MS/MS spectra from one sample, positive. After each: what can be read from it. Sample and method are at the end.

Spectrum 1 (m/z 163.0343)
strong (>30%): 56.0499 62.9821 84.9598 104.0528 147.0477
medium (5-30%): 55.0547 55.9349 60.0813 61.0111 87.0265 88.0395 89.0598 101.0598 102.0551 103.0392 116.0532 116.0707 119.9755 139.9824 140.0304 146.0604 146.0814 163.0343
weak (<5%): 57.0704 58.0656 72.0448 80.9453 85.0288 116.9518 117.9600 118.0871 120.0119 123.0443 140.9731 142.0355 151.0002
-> Small ions: 88.0395 C3H6NO2+. Retention time: 29 s.

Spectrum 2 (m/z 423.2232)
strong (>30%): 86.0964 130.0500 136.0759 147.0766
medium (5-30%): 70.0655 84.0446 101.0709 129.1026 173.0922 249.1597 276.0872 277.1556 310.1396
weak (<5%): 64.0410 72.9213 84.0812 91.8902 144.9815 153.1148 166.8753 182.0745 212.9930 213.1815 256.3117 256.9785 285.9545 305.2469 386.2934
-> [M+H]+ of C20H30N4O6; a weak lead is Tyr-Leu-Gln, CC(C)CC(NC(=O)C(N)Cc1ccc(O)cc1)C(=O)NC(CCC(N)=O)C(=O)O or something close to it. Retention time: 39 s.
Chance of each structure for C20H30N4O6 [M+H]+: Tyr-Leu-Gln, CC(C)CC(NC(=O)C(N)Cc1ccc(O)cc1)C(=O)NC(CCC(N)=O)C(=O)O (0.18); none of these (0.82)
Peak formulas, by exact mass: 70.0655 C4H8N+; 84.0446 C4H6NO+; 86.0964 C5H12N+; 101.0709 C4H9N2O+; 129.1026 C6H13N2O+; 130.0500 C5H8NO3+; 136.0759 C8H10NO+; 147.0766 C5H11N2O3+; 173.0922 C7H13N2O3+; 249.1597 C14H21N2O2+ (loss of C6H10N2O4); 276.0872 C14H14NO5+ (loss of C6H17N3O); 277.1556 C15H21N2O3+ (loss of C5H10N2O3); 310.1396 C14H20N3O5+ (loss of C6H11NO)

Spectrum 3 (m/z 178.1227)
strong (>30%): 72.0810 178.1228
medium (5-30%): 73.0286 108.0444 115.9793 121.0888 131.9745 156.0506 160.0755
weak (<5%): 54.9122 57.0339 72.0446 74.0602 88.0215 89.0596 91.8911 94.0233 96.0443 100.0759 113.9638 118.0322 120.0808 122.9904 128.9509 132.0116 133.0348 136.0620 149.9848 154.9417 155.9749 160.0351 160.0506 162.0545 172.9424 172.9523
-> C11H16NO+; most likely C11H15NO as [M+H]+. No structure assigned. Retention time: 31 s.
Peak formulas, by exact mass: 57.0339 C3H5O+ (loss of C8H11N); 72.0810 C4H10N+ (loss of C7H6O); 100.0759 C5H10NO+ (loss of C6H6); 108.0444 C6H6NO+ (loss of C5H10); 121.0888 C8H11N+•; 178.1228 C11H16NO+ (precursor)

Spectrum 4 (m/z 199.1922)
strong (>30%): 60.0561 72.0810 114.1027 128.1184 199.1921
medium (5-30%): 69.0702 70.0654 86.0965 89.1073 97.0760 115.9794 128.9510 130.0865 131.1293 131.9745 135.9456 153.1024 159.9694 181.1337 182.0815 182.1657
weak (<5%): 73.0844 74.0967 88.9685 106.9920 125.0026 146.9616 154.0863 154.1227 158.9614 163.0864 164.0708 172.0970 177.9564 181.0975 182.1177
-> [M+H]+ of C10H22N4; best candidate, uncertain: 1-(4-aminobutyl)-2-(3-methylbut-2-enyl)guanidine, CC(C)=CCNC(=N)NCCCCN. Class: Organonitrogen compounds. Retention time: 27 s.
Chance of each structure for C10H22N4 [M+H]+: 1-(4-aminobutyl)-2-(3-methylbut-2-enyl)guanidine, CC(C)=CCNC(=N)NCCCCN (0.51); C=CC(C)(C)NC(=N)NCCCCN (in silico) (0.04); none of these (0.45)
Peak formulas, by exact mass: 69.0702 C5H9+ (loss of C5H14N4); 70.0654 C4H8N+ (loss of C6H15N3); 72.0810 C4H10N+ (loss of C6H13N3); 74.0967 C4H12N+ (loss of C6H11N3); 86.0965 C5H12N+ (loss of C5H11N3); 89.1073 C4H13N2+ (loss of C6H10N2); 97.0760 C5H9N2+ (loss of C5H14N2); 114.1027 C5H12N3+ (loss of C5H11N); 128.1184 C6H14N3+ (loss of C4H9N); 131.1293 C5H15N4+ (loss of C5H8); 182.1657 C10H20N3+ (loss of NH3); 199.1921 C10H23N4+ (precursor)

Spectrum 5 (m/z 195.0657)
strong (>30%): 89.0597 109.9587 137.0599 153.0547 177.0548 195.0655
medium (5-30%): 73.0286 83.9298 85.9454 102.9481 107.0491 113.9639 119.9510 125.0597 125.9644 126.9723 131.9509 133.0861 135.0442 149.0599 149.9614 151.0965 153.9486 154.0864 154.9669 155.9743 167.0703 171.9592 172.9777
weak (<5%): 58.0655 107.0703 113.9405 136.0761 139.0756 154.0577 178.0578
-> C10H11O4+; most likely C10H10O4 as [M+H]+. No structure assigned. Retention time: 70 s.

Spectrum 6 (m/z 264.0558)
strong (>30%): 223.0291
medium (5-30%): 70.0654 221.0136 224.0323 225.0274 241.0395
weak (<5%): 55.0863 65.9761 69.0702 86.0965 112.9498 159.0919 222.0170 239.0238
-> Small ions: 70.0654 C4H8N+. Tentative formulas, best first: C11H16Cl2NO2+ (50% of fragment height). Retention time: 89 s.

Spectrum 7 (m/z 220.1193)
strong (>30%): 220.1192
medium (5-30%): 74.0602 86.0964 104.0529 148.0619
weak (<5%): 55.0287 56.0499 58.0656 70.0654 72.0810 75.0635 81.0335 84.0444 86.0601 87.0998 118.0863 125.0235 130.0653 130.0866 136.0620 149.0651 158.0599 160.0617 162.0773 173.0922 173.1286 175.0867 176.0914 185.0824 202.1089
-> Tentative composition C10H14N5O+. Retention time: 20 s.
Peak formulas, by exact mass: 56.0499 C3H6N+ (loss of C7H8N4O); 72.0810 C4H10N+ (loss of C6H4N4O); 74.0602 C3H8NO+ (loss of C7H6N4); 84.0444 C4H6NO+ (loss of C6H8N4); 86.0601 C4H8NO+ (loss of C6H6N4); 136.0620 C5H6N5+ (loss of C5H8O); 148.0619 C6H6N5+ (loss of C4H8O); 160.0617 C7H6N5+ (loss of C3H8O); 185.0824 C10H9N4+ (loss of H2O + NH3); 202.1089 C10H12N5+ (loss of H2O); 220.1192 C10H14N5O+ (precursor)

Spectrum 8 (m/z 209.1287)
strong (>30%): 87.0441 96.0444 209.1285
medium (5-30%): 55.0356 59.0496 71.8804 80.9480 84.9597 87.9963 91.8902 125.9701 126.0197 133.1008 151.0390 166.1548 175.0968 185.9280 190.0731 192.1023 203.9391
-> Tentative composition C11H17N2O2+. Retention time: 61 s.
Peak formulas, by exact mass: 59.0496 C3H7O+ (loss of C8H10N2O); 87.0441 C4H7O2+ (loss of C7H10N2); 96.0444 C5H6NO+ (loss of C6H11NO); 133.1008 C10H13+ (loss of CH4N2O2); 192.1023 C11H14NO2+ (loss of NH3); 209.1285 C11H17N2O2+ (precursor)

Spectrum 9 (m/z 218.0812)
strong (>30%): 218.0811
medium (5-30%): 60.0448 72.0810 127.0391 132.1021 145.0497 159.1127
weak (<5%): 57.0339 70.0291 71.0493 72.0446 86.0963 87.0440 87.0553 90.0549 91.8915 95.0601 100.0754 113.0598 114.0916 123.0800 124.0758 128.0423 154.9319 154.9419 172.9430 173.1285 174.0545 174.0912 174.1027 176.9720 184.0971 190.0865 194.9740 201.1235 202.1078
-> Small ions: 60.0448 C2H6NO+. Retention time: 40 s.

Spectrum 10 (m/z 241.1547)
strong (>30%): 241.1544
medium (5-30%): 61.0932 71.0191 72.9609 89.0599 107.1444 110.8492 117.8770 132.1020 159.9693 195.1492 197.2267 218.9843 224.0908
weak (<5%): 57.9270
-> Tentative composition C12H21N2O3+. Retention time: 62 s.

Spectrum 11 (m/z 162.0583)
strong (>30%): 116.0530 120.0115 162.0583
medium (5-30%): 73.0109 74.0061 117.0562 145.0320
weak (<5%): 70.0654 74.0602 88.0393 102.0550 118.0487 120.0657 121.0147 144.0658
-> [M+H]+ of C6H11NO2S; best candidate, uncertain: S-allyl-L-cysteine, C=CCSCC(N)C(=O)O. Class: Carboxylic acids and derivatives. Retention time: 20 s.
Chance of each structure for C6H11NO2S [M+H]+: S-allyl-L-cysteine, C=CCSCC(N)C(=O)O (0.58); 6-methylthiomorpholine-3-carboxylic acid, CC1CNC(C(=O)O)CS1 (0.05); 5-methylthiomorpholine-3-carboxylic acid, CC1CSCC(C(=O)O)N1 (0.03); none of these (0.34)
Peak formulas, by exact mass: 73.0109 C3H5S+ (loss of C3H7NO2); 74.0061 C2H4NS+ (loss of C4H8O2); 116.0530 C5H10NS+ (loss of CH2O2); 120.0115 C3H6NO2S+ (loss of C3H6); 145.0320 C6H9O2S+ (loss of NH3); 162.0583 C6H12NO2S+ (precursor)

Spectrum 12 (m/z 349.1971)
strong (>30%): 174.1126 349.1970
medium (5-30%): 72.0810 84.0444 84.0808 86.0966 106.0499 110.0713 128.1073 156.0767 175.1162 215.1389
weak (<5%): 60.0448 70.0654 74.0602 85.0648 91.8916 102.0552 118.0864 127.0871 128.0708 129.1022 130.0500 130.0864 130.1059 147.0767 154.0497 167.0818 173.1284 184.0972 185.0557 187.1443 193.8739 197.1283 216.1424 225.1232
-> C15H29N2O7+; most likely C15H28N2O7 as [M+H]+. No structure assigned. Class: Carboxylic acids and derivatives. Retention time: 25 s.
Peak formulas, by exact mass: 60.0448 C2H6NO+; 70.0654 C4H8N+; 72.0810 C4H10N+; 84.0444 C4H6NO+; 84.0808 C5H10N+; 85.0648 C5H9O+; 86.0966 C5H12N+; 106.0499 C3H8NO3+; 128.1073 C7H14NO+; 174.1126 C8H16NO3+ (loss of C7H13NO4); 197.1283 C10H17N2O2+ (loss of C5H12O5); 215.1389 C10H19N2O3+ (loss of C5H10O4); 349.1970 C15H29N2O7+ (precursor)

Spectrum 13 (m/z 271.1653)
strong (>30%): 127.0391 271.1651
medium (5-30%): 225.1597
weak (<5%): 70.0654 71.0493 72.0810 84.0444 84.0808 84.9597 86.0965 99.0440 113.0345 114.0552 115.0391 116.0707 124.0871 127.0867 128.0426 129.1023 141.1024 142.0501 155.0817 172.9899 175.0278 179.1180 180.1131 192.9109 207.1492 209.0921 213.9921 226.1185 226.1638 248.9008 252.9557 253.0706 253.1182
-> Tentative composition C13H23N2O4+. Retention time: 28 s.
Peak formulas, by exact mass: 70.0654 C4H8N+; 72.0810 C4H10N+ (loss of C9H13NO4); 86.0965 C5H12N+ (loss of C8H11NO4); 113.0345 C4H5N2O2+ (loss of C9H18O2); 127.0391 C6H7O3+ (loss of C7H16N2O); 127.0867 C6H11N2O+ (loss of C7H12O3); 142.0501 C6H8NO3+ (loss of C7H15NO); 179.1180 C10H15N2O+ (loss of C3H8O3); 225.1597 C12H21N2O2+ (loss of CH2O2); 271.1651 C13H23N2O4+ (precursor)

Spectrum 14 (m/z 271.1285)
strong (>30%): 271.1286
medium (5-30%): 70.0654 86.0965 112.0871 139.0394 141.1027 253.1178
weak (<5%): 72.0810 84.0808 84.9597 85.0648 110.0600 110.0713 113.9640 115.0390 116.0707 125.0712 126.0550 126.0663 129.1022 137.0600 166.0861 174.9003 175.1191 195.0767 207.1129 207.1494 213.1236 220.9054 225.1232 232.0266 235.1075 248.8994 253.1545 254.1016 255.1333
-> Tentative composition C12H19N2O5+. Retention time: 23 s.
Peak formulas, by exact mass: 70.0654 C4H8N+; 72.0810 C4H10N+ (loss of C8H9NO5); 84.0808 C5H10N+ (loss of C7H9NO5); 85.0648 C5H9O+ (loss of C7H10N2O4); 86.0965 C5H12N+ (loss of C7H7NO5); 110.0600 C6H8NO+ (loss of C6H11NO4); 115.0390 C5H7O3+ (loss of C7H12N2O2); 116.0707 C5H10NO2+ (loss of C7H9NO3); 125.0712 C6H9N2O+ (loss of C6H10O4); 126.0550 C6H8NO2+ (loss of C6H11NO3); 129.1022 C6H13N2O+ (loss of C6H6O4); 137.0600 C8H9O2+ (loss of C4H10N2O3); 139.0394 C7H7O3+ (loss of C5H12N2O2); 141.1027 C7H13N2O+ (loss of C5H6O4); 166.0861 C9H12NO2+ (loss of C3H7NO3); 195.0767 C9H11N2O3+ (loss of C3H8O2); 207.1129 C11H15N2O2+ (loss of CH2O2 + H2O); 213.1236 C10H17N2O3+ (loss of C2H2O2); 225.1232 C11H17N2O3+ (loss of CH2O2); 235.1075 C12H15N2O3+ (loss of 2 H2O); 253.1178 C12H17N2O4+ (loss of H2O); 254.1016 C12H16NO5+ (loss of NH3); 271.1286 C12H19N2O5+ (precursor)

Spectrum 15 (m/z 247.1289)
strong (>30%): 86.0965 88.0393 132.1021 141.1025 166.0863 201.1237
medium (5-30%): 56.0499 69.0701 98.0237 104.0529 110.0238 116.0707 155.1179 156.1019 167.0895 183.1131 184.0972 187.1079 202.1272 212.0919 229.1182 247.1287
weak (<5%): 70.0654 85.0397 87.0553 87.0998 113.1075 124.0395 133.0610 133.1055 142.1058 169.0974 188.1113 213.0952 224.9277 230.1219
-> C10H19N2O5+; most likely C10H18N2O5 as [M+H]+. No structure assigned. Class: Carboxylic acids and derivatives. Retention time: 36 s.
Chance of each structure for C10H18N2O5 [M+H]+: aspartylleucine, CC(C)CC(NC(=O)C(N)CC(=O)O)C(=O)O (0.30); Asp-Ile, CCC(C)C(NC(=O)C(N)CC(=O)O)C(=O)O (0.23); none of these (0.47)
Peak formulas, by exact mass: 56.0499 C3H6N+ (loss of C7H13NO5); 69.0701 C5H9+ (loss of C5H10N2O5); 86.0965 C5H12N+ (loss of C5H7NO5); 87.0553 C3H7N2O+ (loss of C7H12O4); 88.0393 C3H6NO2+ (loss of C7H13NO3); 98.0237 C4H4NO2+ (loss of C6H15NO3); 110.0238 C5H4NO2+ (loss of C5H15NO3); 113.1075 C6H13N2+ (loss of C4H6O5); 116.0707 C5H10NO2+ (loss of C5H9NO3); 124.0395 C6H6NO2+ (loss of C4H13NO3); 132.1021 C6H14NO2+ (loss of C4H5NO3); 141.1025 C7H13N2O+ (loss of C3H6O4); 155.1179 C8H15N2O+ (loss of C2H4O4); 156.1019 C8H14NO2+ (loss of C2H5NO3); 166.0863 C9H12NO2+ (loss of CH7NO3); 183.1131 C9H15N2O2+ (loss of CH2O2 + H2O); 184.0972 C9H14NO3+ (loss of CH5NO2); 187.1079 C8H15N2O3+ (loss of C2H4O2); 201.1237 C9H17N2O3+ (loss of CH2O2); 212.0919 C10H14NO4+ (loss of H2O + NH3); 229.1182 C10H17N2O4+ (loss of H2O); 247.1287 C10H19N2O5+ (precursor)

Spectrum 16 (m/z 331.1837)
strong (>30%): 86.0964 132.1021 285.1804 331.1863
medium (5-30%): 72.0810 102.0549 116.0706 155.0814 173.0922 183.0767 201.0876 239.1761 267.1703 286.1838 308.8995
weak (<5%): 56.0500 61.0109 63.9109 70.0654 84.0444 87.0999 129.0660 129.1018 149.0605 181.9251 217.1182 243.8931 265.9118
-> Tentative composition C15H27N2O6+. Retention time: 58 s.
Peak formulas, by exact mass: 70.0654 C4H8N+; 72.0810 C4H10N+; 84.0444 C4H6NO+; 86.0964 C5H12N+; 102.0549 C4H8NO2+; 116.0706 C5H10NO2+; 129.0660 C5H9N2O2+; 129.1018 C6H13N2O+; 132.1021 C6H14NO2+ (loss of C9H13NO4); 149.0605 C9H9O2+ (loss of C6H18N2O4); 155.0814 C7H11N2O2+ (loss of C8H16O4); 173.0922 C7H13N2O3+ (loss of C8H14O3); 183.0767 C8H11N2O3+ (loss of C7H16O3); 201.0876 C8H13N2O4+ (loss of C7H14O2); 217.1182 C9H17N2O4+ (loss of C6H10O2); 239.1761 C13H23N2O2+ (loss of C2H4O4); 267.1703 C14H23N2O3+ (loss of CH2O2 + H2O); 285.1804 C14H25N2O4+ (loss of CH2O2); 331.1863 C15H27N2O6+ (precursor)

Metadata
Source: Homo sapiens
MS platform: Q Exactive
Study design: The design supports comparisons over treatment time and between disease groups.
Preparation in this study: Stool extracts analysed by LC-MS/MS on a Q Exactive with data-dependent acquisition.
Time: week 14
Clinical group: ulcerative colitis
Material: feces
Title: Untargeted Metabolomics Samples UCSD
